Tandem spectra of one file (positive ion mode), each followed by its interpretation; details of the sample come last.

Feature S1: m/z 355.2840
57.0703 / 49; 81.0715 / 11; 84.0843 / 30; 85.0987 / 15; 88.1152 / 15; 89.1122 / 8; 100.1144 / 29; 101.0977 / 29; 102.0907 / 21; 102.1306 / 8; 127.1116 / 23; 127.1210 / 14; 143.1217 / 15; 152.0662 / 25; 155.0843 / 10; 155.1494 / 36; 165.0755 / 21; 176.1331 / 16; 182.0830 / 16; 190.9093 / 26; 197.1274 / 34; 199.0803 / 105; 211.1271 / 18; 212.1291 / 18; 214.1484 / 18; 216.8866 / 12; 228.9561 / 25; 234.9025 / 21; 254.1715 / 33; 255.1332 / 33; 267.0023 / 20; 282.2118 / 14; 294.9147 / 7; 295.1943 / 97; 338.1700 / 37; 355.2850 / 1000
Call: Tentative composition C21H39O4+. RT 2.9 min.

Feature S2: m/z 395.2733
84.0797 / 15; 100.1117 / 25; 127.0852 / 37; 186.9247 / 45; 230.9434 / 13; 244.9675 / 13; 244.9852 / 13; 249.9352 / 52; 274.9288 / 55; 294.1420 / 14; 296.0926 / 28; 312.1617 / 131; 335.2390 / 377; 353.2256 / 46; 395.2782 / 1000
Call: Precursor loses C3H6 to 353.2256. Small ions: 100.1117 C6H14N+. No confident formula. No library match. RT 2.9 min.

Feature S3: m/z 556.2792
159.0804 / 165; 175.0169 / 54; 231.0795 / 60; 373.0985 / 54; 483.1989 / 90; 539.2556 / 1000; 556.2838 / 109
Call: Precursor loses NH3 to 539.2556. Ranked ion formulas (unconfirmed): C33H38N3O5+ 0.36. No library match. RT 2.9 min.

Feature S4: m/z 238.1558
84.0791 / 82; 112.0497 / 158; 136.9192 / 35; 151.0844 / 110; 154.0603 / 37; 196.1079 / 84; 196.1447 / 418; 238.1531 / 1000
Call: Precursor loses C2H2O to 196.1447, C3H6 to 196.1079. Small ions: 112.0497 C4H6N3O+. Ranked ion formulas (unconfirmed): C12H20N3O2+ 0.10. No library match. RT 2.9 min.

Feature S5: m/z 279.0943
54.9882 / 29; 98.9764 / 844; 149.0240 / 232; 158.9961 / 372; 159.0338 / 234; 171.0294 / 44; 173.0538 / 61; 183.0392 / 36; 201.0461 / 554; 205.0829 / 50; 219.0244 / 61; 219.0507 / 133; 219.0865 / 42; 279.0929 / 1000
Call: Composition C18H16OP+; not identified further. Some main peaks are unassigned, so the spectrum may be mixed. RT 2.9 min.

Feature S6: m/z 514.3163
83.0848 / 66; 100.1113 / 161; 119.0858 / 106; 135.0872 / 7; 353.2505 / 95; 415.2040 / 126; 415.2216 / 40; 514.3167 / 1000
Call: Small ions: 119.0858 C9H11+, 100.1113 C6H14N+, 83.0848 C6H11+. No confident formula. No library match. RT 2.9 min.

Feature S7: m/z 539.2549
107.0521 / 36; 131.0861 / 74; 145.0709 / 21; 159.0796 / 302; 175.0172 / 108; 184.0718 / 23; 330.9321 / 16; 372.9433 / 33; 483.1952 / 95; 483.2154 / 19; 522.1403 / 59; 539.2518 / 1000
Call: Precursor loses C4H8 to 483.1952. Small ions: 131.0861 C10H11+. No confident formula. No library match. RT 2.9 min.

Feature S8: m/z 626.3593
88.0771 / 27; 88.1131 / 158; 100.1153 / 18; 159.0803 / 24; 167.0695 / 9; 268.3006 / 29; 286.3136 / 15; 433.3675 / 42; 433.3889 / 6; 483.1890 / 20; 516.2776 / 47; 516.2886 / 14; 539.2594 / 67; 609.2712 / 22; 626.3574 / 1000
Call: Small ions: 88.1131 C5H14N+. Ranked ion formulas (unconfirmed): C36H53NO6P+ 0.08. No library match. RT 2.9 min.

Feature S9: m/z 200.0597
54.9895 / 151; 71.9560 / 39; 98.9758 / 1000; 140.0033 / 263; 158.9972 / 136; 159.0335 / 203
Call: Probably not a sample metabolite as such: calcium adduct ion, CaC7H14NO3+. RT 3.0 min.

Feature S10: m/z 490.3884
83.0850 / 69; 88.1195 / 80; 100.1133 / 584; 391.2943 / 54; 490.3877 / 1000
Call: Tentative composition C30H52NO4+. This scan alone may not settle the call. RT 3.0 min.

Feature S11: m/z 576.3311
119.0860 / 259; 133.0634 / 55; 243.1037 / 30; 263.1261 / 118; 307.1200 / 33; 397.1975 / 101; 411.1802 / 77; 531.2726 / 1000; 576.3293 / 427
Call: Precursor loses C2H7N to 531.2726. Small ions: 119.0860 C9H11+. No confident formula. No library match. RT 3.0 min.

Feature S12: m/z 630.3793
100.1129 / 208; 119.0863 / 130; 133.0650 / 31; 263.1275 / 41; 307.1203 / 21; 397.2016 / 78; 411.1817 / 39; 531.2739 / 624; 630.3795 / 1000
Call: Small ions: 119.0863 C9H11+, 100.1129 C6H14N+. Ranked ion formulas (unconfirmed): C39H52NO6+ 0.26. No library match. RT 3.0 min.

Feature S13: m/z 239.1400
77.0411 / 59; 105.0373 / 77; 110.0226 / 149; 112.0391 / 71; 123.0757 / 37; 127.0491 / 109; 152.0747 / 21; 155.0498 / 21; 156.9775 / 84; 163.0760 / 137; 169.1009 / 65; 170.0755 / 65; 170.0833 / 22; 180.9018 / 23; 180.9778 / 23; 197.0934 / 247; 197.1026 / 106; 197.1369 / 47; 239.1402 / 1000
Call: Precursor loses C3H6 to 197.0934. Small ions: 169.1009 C13H13+, 112.0391 C5H6NO2+. Ranked ion formulas (unconfirmed): C12H19N2O3+ 0.14. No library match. RT 3.0 min.

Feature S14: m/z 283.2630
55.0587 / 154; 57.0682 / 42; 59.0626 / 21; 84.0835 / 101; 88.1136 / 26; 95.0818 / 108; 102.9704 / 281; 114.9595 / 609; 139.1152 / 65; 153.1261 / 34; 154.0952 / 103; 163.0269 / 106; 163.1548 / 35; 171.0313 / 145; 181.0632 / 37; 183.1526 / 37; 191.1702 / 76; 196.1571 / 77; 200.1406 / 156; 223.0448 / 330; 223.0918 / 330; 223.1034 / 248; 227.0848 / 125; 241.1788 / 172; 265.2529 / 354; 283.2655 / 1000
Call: Precursor loses H2O to 265.2529. No confident formula. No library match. RT 3.0 min.

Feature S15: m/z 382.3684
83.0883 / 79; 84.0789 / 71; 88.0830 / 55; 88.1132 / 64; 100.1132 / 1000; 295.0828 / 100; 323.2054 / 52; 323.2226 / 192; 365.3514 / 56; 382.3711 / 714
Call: Tentative composition C24H48NO2+. This scan alone may not settle the call. RT 3.0 min.
Assigned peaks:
  m/z 382.3711 C24H48NO2+ (precursor)
  m/z 100.1132 C6H14N+
  m/z 88.1132 C5H14N+

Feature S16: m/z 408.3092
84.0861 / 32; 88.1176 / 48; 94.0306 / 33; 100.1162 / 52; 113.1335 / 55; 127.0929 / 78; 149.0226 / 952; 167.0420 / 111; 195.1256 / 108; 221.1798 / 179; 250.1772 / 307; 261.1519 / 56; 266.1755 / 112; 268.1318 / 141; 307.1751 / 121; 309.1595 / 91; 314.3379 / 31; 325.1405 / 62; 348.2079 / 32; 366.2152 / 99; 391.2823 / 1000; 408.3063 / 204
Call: C24H42NO4+; most likely C24H38O4 as [M+NH4]+. No structure assigned. Class: Benzene and substituted derivatives. RT 3.0 min.
Structure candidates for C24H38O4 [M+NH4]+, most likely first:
  Bis(2-ethylhexyl) terephthalate, CCCCC(CC)COC(=O)c1ccc(C(=O)OCC(CC)CCCC)cc1 (0.30)
  bis(2-ethylhexyl) benzene-1,3-dicarboxylate, CCCCC(CC)COC(=O)c1cccc(C(=O)OCC(CC)CCCC)c1 (0.09)
  dioctyl benzene-1,4-dicarboxylate, CCCCCCCCOC(=O)c1ccc(C(=O)OCCCCCCCC)cc1 (0.06)
  bis(6-methylheptyl) benzene-1,3-dicarboxylate, CC(C)CCCCCOC(=O)c1cccc(C(=O)OCCCCCC(C)C)c1 (0.04)
  dioctyl benzene-1,3-dicarboxylate, CCCCCCCCOC(=O)c1cccc(C(=O)OCCCCCCCC)c1 (0.04)
  not listed (0.47)
Assigned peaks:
  m/z 408.3063 C24H42NO4+ (precursor)
  m/z 391.2823 C24H39O4+ (NH3 lost)
  m/z 266.1755 C15H24NO3+ (C9H18O lost)
  m/z 195.1256 C11H17NO2+•
  m/z 149.0226 C8H5O3+
  m/z 113.1335 C8H17+

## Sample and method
Organism or sample type: Homo sapiens
Treatment: peak exercise
Material: plasma
Method: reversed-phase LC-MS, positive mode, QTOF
Clinical group: healthy control
Project: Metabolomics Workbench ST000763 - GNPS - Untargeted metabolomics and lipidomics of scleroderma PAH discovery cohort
